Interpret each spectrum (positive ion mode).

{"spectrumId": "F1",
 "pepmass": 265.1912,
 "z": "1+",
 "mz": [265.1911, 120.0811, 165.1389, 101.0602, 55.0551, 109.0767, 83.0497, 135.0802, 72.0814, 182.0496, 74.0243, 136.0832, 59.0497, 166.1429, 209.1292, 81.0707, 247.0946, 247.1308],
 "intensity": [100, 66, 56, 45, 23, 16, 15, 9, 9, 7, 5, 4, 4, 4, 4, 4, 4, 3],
 "ion": ["C15H25N2O2+ precursor", "C8H10N+ (C7H15NO2 lost)", "C10H17N2+ (C5H8O2 lost)", "C5H9O2+ (C10H16N2 lost)", "C4H7+", "C6H9N2+ (C9H16O2 lost)", "C5H7O+ (C10H18N2O lost)", "C9H11O+ (C6H14N2O lost)", "C4H10N+ (C11H15NO2 lost)", "", "C2H4NO2+ (C13H21N lost)", "", "C3H7O+", "", "C11H17N2O2+ (C4H8 lost)", "C6H9+ (C9H16N2O2 lost)", "", ""]}
Result: The ion is C15H25N2O2+. A better scan would help confirm this. (p = 0.95). Elutes at 3.0 min.

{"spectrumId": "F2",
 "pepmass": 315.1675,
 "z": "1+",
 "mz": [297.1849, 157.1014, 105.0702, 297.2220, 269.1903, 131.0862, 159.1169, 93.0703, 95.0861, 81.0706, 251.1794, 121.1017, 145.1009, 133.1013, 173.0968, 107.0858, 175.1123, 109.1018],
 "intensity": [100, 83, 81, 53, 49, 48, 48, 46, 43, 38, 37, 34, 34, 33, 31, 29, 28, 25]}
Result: Small ions: 159.1169 C12H15+, 157.1014 C12H13+, 145.1009 C11H13+, 133.1013 C10H13+, 131.0862 C10H11+, 121.1017 C9H13+, 109.1018 C8H13+, 107.0858 C8H11+, 105.0702 C8H9+, 95.0861 C7H11+, 93.0703 C7H9+, 81.0706 C6H9+. Elutes at 3.1 min.

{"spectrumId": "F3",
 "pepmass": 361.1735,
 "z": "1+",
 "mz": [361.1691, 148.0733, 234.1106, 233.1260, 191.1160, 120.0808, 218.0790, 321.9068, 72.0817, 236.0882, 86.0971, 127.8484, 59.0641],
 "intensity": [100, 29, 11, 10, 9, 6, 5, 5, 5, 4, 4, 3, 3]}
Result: Small ions: 120.0808 C8H10N+, 86.0971 C5H12N+. Tentative formulas, best first: C17H26N2NaO5+ (68% of fragment height). Elutes at 3.0 min.

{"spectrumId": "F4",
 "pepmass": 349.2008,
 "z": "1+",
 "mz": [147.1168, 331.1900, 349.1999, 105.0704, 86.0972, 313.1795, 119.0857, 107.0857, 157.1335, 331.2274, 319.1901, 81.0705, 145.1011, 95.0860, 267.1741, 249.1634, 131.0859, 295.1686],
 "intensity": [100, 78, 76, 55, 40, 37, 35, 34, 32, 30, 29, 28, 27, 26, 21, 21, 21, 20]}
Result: Mass differences fit H2O to 331.1900, CH2O to 319.1901, 2 H2O to 313.1795, 3 H2O to 295.1686. Small ions: 157.1335 C8H17N2O+, 147.1168 C11H15+, 145.1011 C11H13+, 131.0859 C10H11+, 119.0857 C9H11+, 107.0857 C8H11+, 105.0704 C8H9+, 95.0860 C7H11+, 86.0972 C5H12N+, 81.0705 C6H9+. Elutes at 3.0 min.

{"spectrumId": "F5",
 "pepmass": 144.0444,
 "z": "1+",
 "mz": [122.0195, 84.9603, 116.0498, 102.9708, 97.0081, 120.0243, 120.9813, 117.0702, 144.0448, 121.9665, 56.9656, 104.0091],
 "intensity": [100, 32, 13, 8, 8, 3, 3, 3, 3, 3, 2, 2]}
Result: Ion formula probably C9H6NO+. A better scan would help confirm this. Some main peaks are unassigned, so the spectrum may be mixed. Elutes at 3.1 min.

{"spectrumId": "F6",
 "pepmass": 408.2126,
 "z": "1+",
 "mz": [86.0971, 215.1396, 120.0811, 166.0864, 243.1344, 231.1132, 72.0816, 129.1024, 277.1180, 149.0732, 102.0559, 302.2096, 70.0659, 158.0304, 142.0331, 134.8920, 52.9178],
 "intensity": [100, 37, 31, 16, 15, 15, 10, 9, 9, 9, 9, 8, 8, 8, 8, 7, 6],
 "ion": ["C5H12N+", "C10H19N2O3+ (C10H11NO3 lost)", "C8H10N+", "C9H12NO2+", "C11H19N2O4+ (C9H11NO2 lost)", "C13H15N2O2+ (C7H15NO4 lost)", "C4H10N+", "C6H13N2O+", "C14H17N2O4+ (C6H13NO2 lost)", "", "C4H8NO2+", "", "C4H8N+", "", "", "", ""]}
Result: [M+H]+ of C20H29N3O6; a weak lead is Ile-Glu-Phe, CCC(C)C(N)C(=O)NC(CCC(=O)O)C(=O)NC(Cc1ccccc1)C(=O)O or something close to it. (p = 0.52). Elutes at 3.0 min.
Candidates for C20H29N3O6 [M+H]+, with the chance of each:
- Ile-Glu-Phe, CCC(C)C(N)C(=O)NC(CCC(=O)O)C(=O)NC(Cc1ccccc1)C(=O)O: 34%
- Leu-Glu-Phe, CC(C)CC(N)C(=O)NC(CCC(=O)O)C(=O)NC(Cc1ccccc1)C(=O)O: 9%
- Glu-Ile-Phe, CCC(C)C(NC(=O)C(N)CCC(=O)O)C(=O)NC(Cc1ccccc1)C(=O)O: 4%
- not listed: 53%

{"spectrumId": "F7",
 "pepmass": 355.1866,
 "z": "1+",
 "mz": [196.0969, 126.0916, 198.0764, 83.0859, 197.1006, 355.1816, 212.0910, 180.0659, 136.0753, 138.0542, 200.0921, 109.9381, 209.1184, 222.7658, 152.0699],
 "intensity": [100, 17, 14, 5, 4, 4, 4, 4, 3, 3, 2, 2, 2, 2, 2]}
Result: Small ions: 126.0916 C7H12NO+. Tentative formulas, best first: C17H27N2O6+ (57% of fragment height). Elutes at 3.1 min.

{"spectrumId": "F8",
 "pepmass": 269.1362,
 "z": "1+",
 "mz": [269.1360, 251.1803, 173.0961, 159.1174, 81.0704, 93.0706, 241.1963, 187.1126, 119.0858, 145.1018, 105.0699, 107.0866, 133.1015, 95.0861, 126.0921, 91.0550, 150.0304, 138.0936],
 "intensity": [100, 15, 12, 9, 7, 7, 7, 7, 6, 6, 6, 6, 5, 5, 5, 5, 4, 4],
 "ion": ["C12H22NaO5+ precursor", "", "C12H13O+ (H9NaO4 lost)", "", "C6H9+ (C6H13NaO5 lost)", "C7H9+ (C5H13NaO5 lost)", "", "", "C9H11+ (C3H11NaO5 lost)", "C11H13+ (CH9NaO5 lost)", "C8H9+ (C4H13NaO5 lost)", "C8H11+ (C4H11NaO5 lost)", "C10H13+ (C2H9NaO5 lost)", "C7H11+ (C5H11NaO5 lost)", "", "C7H7+ (C5H15NaO5 lost)", "", ""]}
Result: Ion formula probably C12H22NaO5+. Another ion of the same compound would help confirm this. (p = 0.51). Elutes at 3.1 min.

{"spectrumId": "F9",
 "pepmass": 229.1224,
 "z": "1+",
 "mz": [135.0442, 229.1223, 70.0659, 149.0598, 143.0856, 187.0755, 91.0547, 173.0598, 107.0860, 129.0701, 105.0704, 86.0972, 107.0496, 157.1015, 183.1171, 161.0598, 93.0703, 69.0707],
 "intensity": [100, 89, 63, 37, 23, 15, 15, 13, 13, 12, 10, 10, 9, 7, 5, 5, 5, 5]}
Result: Mass differences fit C3H6 to 187.0755, C4H8 to 173.0598. Small ions: 157.1015 C12H13+, 143.0856 C11H11+, 129.0701 C10H9+, 107.0860 C8H11+, 107.0496 C7H7O+, 105.0704 C8H9+, 93.0703 C7H9+, 91.0547 C7H7+, 86.0972 C5H12N+, 70.0659 C4H8N+. Elutes at 3.0 min.

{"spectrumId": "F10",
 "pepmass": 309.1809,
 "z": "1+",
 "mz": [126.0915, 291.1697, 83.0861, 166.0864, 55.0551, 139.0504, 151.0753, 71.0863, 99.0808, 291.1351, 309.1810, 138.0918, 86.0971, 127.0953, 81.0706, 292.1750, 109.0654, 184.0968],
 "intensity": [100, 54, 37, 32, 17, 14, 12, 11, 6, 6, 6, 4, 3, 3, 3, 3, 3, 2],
 "ion": ["C7H12NO+ (C9H13NO3 lost)", "", "C6H11+", "C9H12NO2+ (C7H13NO2 lost)", "C4H7+", "C6H7N2O2+ (C10H18O2 lost)", "C9H11O2+ (C7H14N2O2 lost)", "C5H11+", "C6H11O+", "", "C16H25N2O4+ precursor", "", "", "", "", "", "", ""]}
Result: Ion C16H25N2O4+, likely [M+H]+ of C16H24N2O4; structure open. A better scan would help confirm this. (p = 0.70). Elutes at 3.1 min.

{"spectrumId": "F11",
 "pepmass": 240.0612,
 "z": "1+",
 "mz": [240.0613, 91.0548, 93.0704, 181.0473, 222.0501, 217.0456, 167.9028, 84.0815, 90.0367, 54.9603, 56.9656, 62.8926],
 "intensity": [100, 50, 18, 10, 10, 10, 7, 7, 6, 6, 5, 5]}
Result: Mass differences fit H2O to 222.0501. Tentative formulas, best first: C9H10N3O5+ (39% of fragment height). If right, neutral C9H9N3O5, [M+H]+. If C9H10N3O5+: fragments: 93.0704 C7H9+, 91.0548 C7H7+. Elutes at 2.9 min.

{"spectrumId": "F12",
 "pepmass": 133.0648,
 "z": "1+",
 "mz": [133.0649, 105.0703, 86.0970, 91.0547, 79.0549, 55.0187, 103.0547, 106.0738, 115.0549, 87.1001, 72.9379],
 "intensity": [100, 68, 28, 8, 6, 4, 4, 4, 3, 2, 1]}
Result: Mass differences fit CO to 105.0703, C2H2O to 91.0547. Small ions: 105.0703 C8H9+, 103.0547 C8H7+, 91.0547 C7H7+, 86.0970 C5H12N+, 79.0549 C6H7+. Elutes at 3.1 min.

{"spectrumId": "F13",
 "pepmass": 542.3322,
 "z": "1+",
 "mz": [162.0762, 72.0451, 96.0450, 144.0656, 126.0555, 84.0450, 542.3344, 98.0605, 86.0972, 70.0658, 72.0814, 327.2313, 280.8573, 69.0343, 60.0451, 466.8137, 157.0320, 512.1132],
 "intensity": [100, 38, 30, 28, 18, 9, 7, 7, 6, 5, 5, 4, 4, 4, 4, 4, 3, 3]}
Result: Tentative formulas, best first: C28H48NO9+ (74% of fragment height). If C28H48NO9+: main product ions: 162.0762 C6H12NO4+, 144.0656 C6H10NO3+, 126.0555 C6H8NO2+, 98.0605 C5H8NO+, 96.0450 C5H6NO+, 86.0972 C5H12N+, 84.0450 C4H6NO+, 72.0814 C4H10N+, 72.0451 C3H6NO+, 70.0658 C4H8N+. Elutes at 3.1 min.

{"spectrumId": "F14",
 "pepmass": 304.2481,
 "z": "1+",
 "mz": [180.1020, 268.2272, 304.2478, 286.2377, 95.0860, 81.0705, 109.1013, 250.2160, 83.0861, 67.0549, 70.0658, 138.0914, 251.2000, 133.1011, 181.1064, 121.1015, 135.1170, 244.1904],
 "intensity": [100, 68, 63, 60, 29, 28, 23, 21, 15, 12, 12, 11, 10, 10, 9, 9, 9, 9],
 "ion": ["", "C16H30NO2+ (2 H2O lost)", "C16H34NO4+ precursor", "C16H32NO3+ (H2O lost)", "C7H11+", "C6H9+", "C8H13+ (C8H21NO4 lost)", "", "C6H11+", "C5H7+", "C4H8N+", "C8H12NO+ (C8H22O3 lost)", "", "C10H13+ (C6H21NO4 lost)", "", "C9H13+ (C7H21NO4 lost)", "C10H15+ (C6H19NO4 lost)", "C13H26NO3+ (C3H8O lost)"]}
Result: Ion C16H34NO4+, likely [M+H]+ of C16H33NO4; structure open. (p = 0.95). Elutes at 3.1 min.

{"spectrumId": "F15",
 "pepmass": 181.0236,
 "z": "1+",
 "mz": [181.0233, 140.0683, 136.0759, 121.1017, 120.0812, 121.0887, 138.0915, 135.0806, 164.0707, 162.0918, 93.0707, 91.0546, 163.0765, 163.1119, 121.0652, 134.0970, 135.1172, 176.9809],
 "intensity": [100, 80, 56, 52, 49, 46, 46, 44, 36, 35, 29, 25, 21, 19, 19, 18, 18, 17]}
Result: No confident match or formula. Elutes at 3.0 min.

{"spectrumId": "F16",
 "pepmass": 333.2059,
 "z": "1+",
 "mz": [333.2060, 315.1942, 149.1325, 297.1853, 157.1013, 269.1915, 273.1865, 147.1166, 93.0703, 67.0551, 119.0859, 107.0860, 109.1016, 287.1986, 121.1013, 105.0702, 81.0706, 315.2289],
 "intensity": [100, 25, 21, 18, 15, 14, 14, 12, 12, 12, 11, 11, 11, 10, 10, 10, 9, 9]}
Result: Mass differences fit 2 H2O to 297.1853, C2H4O2 to 273.1865, CH2O2 + H2O to 269.1915. Small ions: 157.1013 C12H13+, 149.1325 C11H17+, 147.1166 C11H15+, 121.1013 C9H13+, 119.0859 C9H11+, 109.1016 C8H13+, 107.0860 C8H11+, 105.0702 C8H9+, 93.0703 C7H9+. Elutes at 3.1 min.

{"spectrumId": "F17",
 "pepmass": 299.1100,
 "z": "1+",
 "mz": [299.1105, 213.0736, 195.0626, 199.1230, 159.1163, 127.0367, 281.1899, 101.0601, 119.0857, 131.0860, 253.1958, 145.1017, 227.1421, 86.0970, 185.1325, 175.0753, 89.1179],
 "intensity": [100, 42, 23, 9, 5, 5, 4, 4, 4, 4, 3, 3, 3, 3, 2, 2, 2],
 "ion": ["C12H20NaO7+ precursor", "C8H14NaO5+ (C4H6O2 lost)", "C8H12NaO4+ (C4H8O3 lost)", "", "", "C4H8NaO3+ (C8H12O4 lost)", "", "C5H9O2+ (C7H11NaO5 lost)", "C9H11+ (C3H9NaO7 lost)", "C10H11+ (C2H9NaO7 lost)", "", "C11H13+ (CH7NaO7 lost)", "", "", "", "C11H11O2+ (CH9NaO5 lost)", ""]}
Result: Tentatively 3R-[3R-(3R-Hydroxybutyryloxy)-butyryloxy)buteric acid, CC(O)CC(=O)OC(C)CC(=O)OC(C)CC(=O)O (C12H20O7, [M+Na]+). (p = 0.67). Elutes at 3.1 min.
Candidates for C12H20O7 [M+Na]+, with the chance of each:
- 3R-[3R-(3R-Hydroxybutyryloxy)-butyryloxy)buteric acid, CC(O)CC(=O)OC(C)CC(=O)OC(C)CC(=O)O: 67%
- not listed: 33%

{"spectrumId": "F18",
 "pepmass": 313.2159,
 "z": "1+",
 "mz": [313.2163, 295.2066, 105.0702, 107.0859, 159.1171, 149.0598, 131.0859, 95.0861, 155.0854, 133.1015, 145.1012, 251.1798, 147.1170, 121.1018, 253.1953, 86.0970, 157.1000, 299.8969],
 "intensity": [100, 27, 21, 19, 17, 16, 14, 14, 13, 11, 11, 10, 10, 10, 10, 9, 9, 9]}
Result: Mass differences fit H2O to 295.2066, C2H4O2 to 253.1953. Small ions: 159.1171 C12H15+, 155.0854 C12H11+, 147.1170 C11H15+, 145.1012 C11H13+, 133.1015 C10H13+, 131.0859 C10H11+, 121.1018 C9H13+, 107.0859 C8H11+, 105.0702 C8H9+, 95.0861 C7H11+, 86.0970 C5H12N+. Elutes at 3.0 min.

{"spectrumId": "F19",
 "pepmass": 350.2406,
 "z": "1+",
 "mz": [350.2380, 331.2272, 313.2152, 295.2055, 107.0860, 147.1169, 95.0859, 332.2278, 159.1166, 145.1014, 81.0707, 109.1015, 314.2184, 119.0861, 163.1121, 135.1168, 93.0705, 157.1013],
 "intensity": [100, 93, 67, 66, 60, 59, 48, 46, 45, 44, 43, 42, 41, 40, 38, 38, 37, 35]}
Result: The ion is C21H33O4+. What was isolated is the M+1 isotope of that ion. (p = 0.98). Elutes at 3.1 min.

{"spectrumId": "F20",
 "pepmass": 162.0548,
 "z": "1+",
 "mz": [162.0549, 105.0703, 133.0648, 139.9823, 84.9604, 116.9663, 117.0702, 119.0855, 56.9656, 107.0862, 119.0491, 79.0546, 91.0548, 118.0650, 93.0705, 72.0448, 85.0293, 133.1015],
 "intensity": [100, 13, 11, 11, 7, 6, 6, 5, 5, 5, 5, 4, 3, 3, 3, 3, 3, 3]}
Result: Ion formula probably C9H8NO2+. Elutes at 3.1 min.

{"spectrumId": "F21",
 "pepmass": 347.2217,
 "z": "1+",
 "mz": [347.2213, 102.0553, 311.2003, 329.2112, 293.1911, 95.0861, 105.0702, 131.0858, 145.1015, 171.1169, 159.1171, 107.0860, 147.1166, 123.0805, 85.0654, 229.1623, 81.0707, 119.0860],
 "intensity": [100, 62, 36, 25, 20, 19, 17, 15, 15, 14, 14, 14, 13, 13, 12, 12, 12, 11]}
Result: Mass differences fit H2O to 329.2112, 2 H2O to 311.2003, 3 H2O to 293.1911. Small ions: 171.1169 C13H15+, 159.1171 C12H15+, 147.1166 C11H15+, 145.1015 C11H13+, 131.0858 C10H11+, 123.0805 C8H11O+, 119.0860 C9H11+, 107.0860 C8H11+, 105.0702 C8H9+, 102.0553 C4H8NO2+, 95.0861 C7H11+, 85.0654 C5H9O+. Elutes at 3.1 min.

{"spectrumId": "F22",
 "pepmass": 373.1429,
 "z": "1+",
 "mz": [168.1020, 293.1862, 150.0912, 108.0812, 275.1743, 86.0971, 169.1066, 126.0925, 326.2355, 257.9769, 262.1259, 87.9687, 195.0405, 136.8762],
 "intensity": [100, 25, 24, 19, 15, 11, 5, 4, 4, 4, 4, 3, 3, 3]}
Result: Mass differences fit SO3 to 293.1862. Small ions: 108.0812 C7H10N+, 86.0971 C5H12N+. Tentative formulas, best first: C16H25N2O6S+ (66% of fragment height). Elutes at 3.1 min.

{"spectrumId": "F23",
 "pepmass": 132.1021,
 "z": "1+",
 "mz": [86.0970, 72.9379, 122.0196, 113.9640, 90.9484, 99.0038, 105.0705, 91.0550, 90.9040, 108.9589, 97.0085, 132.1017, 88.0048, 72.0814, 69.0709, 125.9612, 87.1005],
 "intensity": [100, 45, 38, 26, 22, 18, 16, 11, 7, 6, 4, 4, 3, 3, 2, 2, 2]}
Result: [M+H]+ of C6H13NO2; a weak lead is Leucine, CC(C)CC(N)C(=O)O or something close to it. Some main peaks are unassigned, so the spectrum may be mixed. Elutes at 2.9 min.

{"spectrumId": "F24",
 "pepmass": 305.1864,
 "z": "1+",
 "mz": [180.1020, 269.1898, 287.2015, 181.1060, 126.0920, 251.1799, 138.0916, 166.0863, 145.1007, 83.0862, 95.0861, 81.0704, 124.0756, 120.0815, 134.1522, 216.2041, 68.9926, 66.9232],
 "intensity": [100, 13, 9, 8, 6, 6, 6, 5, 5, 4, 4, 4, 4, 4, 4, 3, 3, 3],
 "ion": ["C10H14NO2+ (C7H11NO lost)", "", "", "", "C7H12NO+ (C10H13NO2 lost)", "", "C8H12NO+ (C9H13NO2 lost)", "C9H12NO2+ (C8H13NO lost)", "C11H13+ (C6H12N2O3 lost)", "C6H11+", "C7H11+", "", "", "", "", "", "", ""]}
Result: Ion formula probably C17H25N2O3+. A better scan would help confirm this. (p = 0.74). Elutes at 3.0 min.

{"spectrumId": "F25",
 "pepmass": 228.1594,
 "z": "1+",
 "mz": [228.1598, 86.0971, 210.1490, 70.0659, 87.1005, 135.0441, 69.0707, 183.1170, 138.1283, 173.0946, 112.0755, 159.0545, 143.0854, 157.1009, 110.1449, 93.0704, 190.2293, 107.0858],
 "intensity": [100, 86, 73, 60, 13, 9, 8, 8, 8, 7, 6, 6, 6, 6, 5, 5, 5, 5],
 "ion": ["C12H22NO3+ precursor", "C5H12N+ (C7H10O3 lost)", "C12H20NO2+ (H2O lost)", "C4H8N+ (C8H14O3 lost)", "", "", "C5H9+ (C7H13NO3 lost)", "", "C9H16N+ (C3H6O3 lost)", "", "C6H10NO+ (C6H12O2 lost)", "", "C11H11+ (CH11NO3 lost)", "C12H13+ (H9NO3 lost)", "", "C7H9+ (C5H13NO3 lost)", "", "C8H11+ (C4H11NO3 lost)"]}
Result: Ion formula probably C12H22NO3+. (p = 0.76). Elutes at 3.1 min.

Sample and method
Species: Rattus norvegicus
Instrument: Q Exactive
Preparation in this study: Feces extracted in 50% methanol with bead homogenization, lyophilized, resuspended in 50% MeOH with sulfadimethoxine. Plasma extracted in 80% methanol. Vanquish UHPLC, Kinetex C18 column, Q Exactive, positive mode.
Extract: methanol-water methanol-water (1:1)
Time: time point 3
Sleep: ad libitum
Latitude and longitude as deposited: 42.06 N, 87.67 W
Strain: Sprague Dawley
Treatment: prebiotic diet (GOS and polydextrose)
Material: feces
Method: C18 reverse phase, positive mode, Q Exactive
Dataset: ONR Primary - Stool and Plasma
Keywords: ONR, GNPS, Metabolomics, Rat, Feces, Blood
